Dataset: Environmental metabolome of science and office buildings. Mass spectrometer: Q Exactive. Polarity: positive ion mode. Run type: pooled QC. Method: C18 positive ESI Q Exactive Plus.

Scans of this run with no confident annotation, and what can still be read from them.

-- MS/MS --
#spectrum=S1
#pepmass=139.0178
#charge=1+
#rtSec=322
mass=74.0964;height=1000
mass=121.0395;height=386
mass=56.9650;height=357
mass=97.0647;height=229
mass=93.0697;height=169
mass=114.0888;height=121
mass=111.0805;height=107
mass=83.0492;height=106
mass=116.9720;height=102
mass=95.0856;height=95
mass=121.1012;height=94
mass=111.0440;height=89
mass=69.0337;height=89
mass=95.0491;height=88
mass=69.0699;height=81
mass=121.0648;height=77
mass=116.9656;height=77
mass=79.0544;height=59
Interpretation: No confident formula. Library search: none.

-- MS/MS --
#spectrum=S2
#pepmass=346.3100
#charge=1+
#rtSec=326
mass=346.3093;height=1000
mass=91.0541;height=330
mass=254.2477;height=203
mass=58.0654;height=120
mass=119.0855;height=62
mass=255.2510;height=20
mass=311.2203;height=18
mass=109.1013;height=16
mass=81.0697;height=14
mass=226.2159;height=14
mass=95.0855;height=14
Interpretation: [M]+ of C23H40NO; a weak lead is CC(=O)CCCCCCCCCCCC[N+](C)(C)Cc1ccccc1 or something close to it.
Assigned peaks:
346.3093 = C23H40NO+ precursor
254.2477 = C16H32NO+ loss of C7H8
226.2159 = C14H28NO+
119.0855 = C9H11+
109.1013 = C8H13+
95.0855 = C7H11+
91.0541 = C7H7+
81.0697 = C6H9+
58.0654 = C3H8N+
Possible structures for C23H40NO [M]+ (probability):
CC(=O)CCCCCCCCCCCC[N+](C)(C)Cc1ccccc1: 0.70
other: 0.30

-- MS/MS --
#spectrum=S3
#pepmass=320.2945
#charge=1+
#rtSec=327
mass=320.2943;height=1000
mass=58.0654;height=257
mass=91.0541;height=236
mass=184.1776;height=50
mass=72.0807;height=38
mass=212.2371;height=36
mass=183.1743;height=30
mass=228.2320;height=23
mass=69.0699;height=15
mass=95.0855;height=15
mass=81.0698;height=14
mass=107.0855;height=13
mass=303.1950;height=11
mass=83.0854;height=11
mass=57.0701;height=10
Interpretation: Ion C21H38NO+, likely [M]+ of C21H38NO; structure open. Likely class: Benzene and substituted derivatives.
Assigned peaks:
320.2943 = C21H38NO+ precursor
228.2320 = C14H30NO+ loss of C7H8
212.2371 = C14H30N+
183.1743 = C12H23O+
107.0855 = C8H11+
95.0855 = C7H11+
91.0541 = C7H7+
83.0854 = C6H11+
81.0698 = C6H9+
72.0807 = C4H10N+
69.0699 = C5H9+
58.0654 = C3H8N+
57.0701 = C4H9+
Possible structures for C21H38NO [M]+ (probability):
benzyl-(2-hydroxydodecyl)-dimethylazanium, CCCCCCCCCCC(O)C[N+](C)(C)Cc1ccccc1: 0.30
benzyl-(3-hydroxydodecyl)-dimethylazanium, CCCCCCCCCC(O)CC[N+](C)(C)Cc1ccccc1: 0.06
other: 0.64

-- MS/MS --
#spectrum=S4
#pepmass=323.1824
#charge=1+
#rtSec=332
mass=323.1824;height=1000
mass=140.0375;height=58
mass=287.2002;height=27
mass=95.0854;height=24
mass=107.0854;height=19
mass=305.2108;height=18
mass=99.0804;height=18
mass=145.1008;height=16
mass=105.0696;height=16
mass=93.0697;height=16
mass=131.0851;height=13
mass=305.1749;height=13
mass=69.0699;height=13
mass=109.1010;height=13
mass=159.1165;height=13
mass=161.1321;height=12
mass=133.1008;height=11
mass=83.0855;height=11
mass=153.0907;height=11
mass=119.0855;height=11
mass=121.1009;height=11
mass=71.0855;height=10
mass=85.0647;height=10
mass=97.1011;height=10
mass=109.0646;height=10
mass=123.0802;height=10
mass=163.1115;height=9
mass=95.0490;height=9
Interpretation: Ion C16H28NaO5+, likely [M+Na]+ of C16H28O5; structure open.
Assigned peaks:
323.1824 = C16H28NaO5+ precursor
163.1115 = C11H15O+
161.1321 = C12H17+
159.1165 = C12H15+
153.0907 = C9H13O2+
145.1008 = C11H13+
133.1008 = C10H13+
131.0851 = C10H11+
123.0802 = C8H11O+
121.1009 = C9H13+
119.0855 = C9H11+
109.1010 = C8H13+
109.0646 = C7H9O+
107.0854 = C8H11+
105.0696 = C8H9+
99.0804 = C6H11O+
97.1011 = C7H13+
95.0854 = C7H11+
95.0490 = C6H7O+
93.0697 = C7H9+
85.0647 = C5H9O+
83.0855 = C6H11+
71.0855 = C5H11+
69.0699 = C5H9+

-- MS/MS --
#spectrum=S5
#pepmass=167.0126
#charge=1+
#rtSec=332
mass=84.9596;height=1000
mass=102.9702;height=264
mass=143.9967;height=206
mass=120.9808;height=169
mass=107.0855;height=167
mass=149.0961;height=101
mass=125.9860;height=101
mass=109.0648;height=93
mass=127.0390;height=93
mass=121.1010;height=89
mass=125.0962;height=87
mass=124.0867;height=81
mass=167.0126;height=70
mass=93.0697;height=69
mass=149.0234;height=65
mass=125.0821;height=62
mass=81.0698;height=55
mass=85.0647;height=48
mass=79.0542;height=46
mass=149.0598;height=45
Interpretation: Likely inorganic or metal-containing ion.

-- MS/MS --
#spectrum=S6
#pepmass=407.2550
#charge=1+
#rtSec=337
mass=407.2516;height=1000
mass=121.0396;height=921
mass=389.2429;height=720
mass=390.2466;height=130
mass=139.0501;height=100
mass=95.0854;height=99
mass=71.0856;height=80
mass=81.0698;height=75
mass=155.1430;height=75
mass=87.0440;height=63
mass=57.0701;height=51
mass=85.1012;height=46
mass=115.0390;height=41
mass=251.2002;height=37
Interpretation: Best ion formula, uncertain: C22H35N2O5+. This scan alone may not settle the call.
Assigned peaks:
407.2516 = C22H35N2O5+ precursor
389.2429 = C22H33N2O4+ loss of H2O
251.2002 = C16H27O2+
155.1430 = C10H19O+
139.0501 = C6H7N2O2+
121.0396 = C6H5N2O+
115.0390 = C5H7O3+
95.0854 = C7H11+
87.0440 = C4H7O2+
85.1012 = C6H13+
81.0698 = C6H9+
71.0856 = C5H11+
57.0701 = C4H9+
Possible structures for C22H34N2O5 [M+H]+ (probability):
O=C(O)CCCCCCCCCCCCCCC(=O)Nc1ncccc1C(=O)O (in silico): 0.10
other: 0.90

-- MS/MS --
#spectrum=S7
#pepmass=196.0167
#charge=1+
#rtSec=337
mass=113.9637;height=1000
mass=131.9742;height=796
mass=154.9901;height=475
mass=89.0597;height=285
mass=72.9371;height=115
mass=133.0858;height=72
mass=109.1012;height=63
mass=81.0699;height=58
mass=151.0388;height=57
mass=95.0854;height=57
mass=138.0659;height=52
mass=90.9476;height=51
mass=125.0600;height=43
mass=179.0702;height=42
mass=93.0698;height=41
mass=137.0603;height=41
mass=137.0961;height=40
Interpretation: Likely iron adduct ion: FeC6H10N3O+.

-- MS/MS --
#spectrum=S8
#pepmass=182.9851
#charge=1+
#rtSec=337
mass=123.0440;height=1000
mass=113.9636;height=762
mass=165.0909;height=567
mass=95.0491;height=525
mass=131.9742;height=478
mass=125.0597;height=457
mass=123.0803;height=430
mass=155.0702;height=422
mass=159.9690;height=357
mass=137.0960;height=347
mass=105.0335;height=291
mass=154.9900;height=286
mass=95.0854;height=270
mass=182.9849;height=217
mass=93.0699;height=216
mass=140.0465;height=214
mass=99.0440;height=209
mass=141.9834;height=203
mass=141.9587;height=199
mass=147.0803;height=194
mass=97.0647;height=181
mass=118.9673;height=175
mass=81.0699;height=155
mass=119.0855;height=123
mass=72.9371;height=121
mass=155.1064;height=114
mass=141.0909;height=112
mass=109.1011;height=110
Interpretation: Likely iron adduct ion: FeC5H7N2O2+. This scan alone may not settle the call.

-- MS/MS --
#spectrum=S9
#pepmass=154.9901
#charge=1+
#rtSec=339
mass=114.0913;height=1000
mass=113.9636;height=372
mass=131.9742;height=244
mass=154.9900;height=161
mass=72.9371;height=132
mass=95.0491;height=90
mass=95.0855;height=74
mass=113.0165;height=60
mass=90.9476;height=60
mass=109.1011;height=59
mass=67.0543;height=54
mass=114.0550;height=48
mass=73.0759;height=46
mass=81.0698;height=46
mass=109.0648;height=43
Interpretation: Likely iron adduct ion: FeC4H7N2O+. This scan alone may not settle the call.

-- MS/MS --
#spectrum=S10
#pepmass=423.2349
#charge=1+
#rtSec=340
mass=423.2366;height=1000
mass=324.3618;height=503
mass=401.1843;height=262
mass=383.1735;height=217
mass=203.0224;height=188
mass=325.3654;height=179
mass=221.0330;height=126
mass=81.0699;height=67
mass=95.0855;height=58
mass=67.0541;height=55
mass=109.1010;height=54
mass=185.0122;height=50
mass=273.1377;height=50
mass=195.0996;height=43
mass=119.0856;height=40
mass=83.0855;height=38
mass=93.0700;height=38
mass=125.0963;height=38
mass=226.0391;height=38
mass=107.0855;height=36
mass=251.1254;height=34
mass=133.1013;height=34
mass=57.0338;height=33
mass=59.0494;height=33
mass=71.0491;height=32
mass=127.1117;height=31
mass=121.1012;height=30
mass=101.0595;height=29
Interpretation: Best ion formula, uncertain: C21H36NaO7+. This scan alone may not settle the call.

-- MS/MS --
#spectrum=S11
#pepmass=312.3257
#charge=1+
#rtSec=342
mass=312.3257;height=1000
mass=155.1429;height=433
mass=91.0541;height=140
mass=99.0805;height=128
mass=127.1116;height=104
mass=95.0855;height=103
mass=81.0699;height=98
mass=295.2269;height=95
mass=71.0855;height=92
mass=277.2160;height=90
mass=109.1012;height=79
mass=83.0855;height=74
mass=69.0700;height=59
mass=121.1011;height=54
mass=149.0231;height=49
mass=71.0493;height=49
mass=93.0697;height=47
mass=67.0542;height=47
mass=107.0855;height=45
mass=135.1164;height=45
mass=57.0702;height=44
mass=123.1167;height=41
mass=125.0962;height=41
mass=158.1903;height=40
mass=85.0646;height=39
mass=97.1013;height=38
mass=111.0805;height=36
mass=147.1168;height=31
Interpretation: Best ion formula, uncertain: C20H42NO+.
Assigned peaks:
312.3257 = C20H42NO+ precursor
158.1903 = C10H24N+
155.1429 = C10H19O+
135.1164 = C10H15+
127.1116 = C8H15O+
125.0962 = C8H13O+
123.1167 = C9H15+
121.1011 = C9H13+
111.0805 = C7H11O+
109.1012 = C8H13+
107.0855 = C8H11+
99.0805 = C6H11O+
97.1013 = C7H13+
95.0855 = C7H11+
93.0697 = C7H9+
85.0646 = C5H9O+
83.0855 = C6H11+
81.0699 = C6H9+
71.0855 = C5H11+
71.0493 = C4H7O+
69.0700 = C5H9+
67.0542 = C5H7+
57.0702 = C4H9+

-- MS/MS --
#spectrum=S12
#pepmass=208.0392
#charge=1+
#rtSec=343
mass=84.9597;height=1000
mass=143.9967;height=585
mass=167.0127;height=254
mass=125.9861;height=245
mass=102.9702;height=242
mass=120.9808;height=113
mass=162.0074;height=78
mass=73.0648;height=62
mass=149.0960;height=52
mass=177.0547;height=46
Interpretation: Likely calcium adduct ion: CaC7H10N3O2+.

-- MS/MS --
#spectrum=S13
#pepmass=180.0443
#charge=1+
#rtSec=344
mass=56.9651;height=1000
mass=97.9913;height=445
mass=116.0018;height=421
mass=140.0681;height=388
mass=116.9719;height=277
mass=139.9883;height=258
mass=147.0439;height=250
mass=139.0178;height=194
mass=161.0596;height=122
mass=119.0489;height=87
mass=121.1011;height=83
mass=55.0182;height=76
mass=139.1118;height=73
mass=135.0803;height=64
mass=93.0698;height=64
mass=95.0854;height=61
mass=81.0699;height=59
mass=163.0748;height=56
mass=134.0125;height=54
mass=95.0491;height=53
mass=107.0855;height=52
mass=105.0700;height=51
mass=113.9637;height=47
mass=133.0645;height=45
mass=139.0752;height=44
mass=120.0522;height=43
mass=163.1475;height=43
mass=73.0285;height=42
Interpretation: Small ions: 105.0700 C8H9+, 55.0182 C3H3O+. No confident formula. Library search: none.

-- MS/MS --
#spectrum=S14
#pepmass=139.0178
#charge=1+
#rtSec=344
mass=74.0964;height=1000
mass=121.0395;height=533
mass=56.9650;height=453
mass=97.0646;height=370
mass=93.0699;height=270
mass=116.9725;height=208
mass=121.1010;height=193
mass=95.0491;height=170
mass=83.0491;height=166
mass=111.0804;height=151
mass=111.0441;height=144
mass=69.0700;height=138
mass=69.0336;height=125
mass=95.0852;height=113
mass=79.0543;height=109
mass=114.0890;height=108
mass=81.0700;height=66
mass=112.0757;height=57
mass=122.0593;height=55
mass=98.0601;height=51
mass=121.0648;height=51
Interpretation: No confident formula. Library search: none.

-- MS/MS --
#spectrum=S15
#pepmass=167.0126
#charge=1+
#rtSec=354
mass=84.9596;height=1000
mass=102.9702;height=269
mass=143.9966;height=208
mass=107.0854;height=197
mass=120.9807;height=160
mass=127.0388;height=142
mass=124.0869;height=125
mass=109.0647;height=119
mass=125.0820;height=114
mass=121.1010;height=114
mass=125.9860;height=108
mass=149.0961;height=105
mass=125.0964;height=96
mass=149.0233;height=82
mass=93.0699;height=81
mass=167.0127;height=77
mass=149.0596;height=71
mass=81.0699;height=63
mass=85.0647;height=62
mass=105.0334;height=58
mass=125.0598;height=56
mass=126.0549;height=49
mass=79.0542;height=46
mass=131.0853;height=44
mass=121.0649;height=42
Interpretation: Likely calcium adduct ion: CaC5H7N2O2+.

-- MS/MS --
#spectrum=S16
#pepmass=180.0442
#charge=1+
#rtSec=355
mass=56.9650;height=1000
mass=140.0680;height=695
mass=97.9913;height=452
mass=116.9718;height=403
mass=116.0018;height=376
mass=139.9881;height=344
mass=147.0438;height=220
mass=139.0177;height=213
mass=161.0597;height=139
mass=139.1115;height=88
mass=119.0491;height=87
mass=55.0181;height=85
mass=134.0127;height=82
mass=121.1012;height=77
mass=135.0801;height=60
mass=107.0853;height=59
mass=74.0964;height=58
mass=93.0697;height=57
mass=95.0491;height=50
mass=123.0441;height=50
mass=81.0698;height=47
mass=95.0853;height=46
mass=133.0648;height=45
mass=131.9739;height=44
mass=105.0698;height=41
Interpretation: Small ions: 55.0181 C3H3O+. No confident formula. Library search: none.

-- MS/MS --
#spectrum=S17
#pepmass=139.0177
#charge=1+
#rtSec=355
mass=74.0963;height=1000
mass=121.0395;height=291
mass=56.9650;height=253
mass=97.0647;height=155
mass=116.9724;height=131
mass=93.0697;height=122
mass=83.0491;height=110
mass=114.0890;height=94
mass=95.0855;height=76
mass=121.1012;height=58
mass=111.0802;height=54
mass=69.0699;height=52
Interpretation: No confident formula. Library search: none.

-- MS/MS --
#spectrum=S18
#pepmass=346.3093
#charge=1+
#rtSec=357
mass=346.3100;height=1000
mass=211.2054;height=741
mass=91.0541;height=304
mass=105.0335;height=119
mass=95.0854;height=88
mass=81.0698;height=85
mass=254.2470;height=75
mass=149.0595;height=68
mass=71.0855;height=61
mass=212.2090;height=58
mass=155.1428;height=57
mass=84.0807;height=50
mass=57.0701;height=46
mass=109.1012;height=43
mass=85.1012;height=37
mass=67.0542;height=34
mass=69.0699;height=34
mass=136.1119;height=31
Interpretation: Ion C23H40NO+, likely [M]+ of C23H40NO; structure open.
Assigned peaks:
346.3100 = C23H40NO+ precursor
254.2470 = C16H32NO+ loss of C7H8
211.2054 = C14H27O+
155.1428 = C10H19O+
136.1119 = C9H14N+
109.1012 = C8H13+
105.0335 = C7H5O+
95.0854 = C7H11+
91.0541 = C7H7+
85.1012 = C6H13+
84.0807 = C5H10N+
81.0698 = C6H9+
71.0855 = C5H11+
69.0699 = C5H9+
67.0542 = C5H7+
57.0701 = C4H9+
Possible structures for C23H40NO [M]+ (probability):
CCCCCCCCCC(=O)CCCC[N+](C)(C)Cc1ccccc1 (in silico): 0.19
other: 0.81

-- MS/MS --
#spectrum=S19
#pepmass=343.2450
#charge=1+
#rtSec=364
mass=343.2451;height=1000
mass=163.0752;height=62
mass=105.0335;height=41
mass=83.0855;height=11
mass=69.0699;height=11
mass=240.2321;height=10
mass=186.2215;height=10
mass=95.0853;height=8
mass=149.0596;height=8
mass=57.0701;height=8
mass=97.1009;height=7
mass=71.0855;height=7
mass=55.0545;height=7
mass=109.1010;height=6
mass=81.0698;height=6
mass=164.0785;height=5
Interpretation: The ion is C17H36NaO5+. This ion alone may not settle the call.
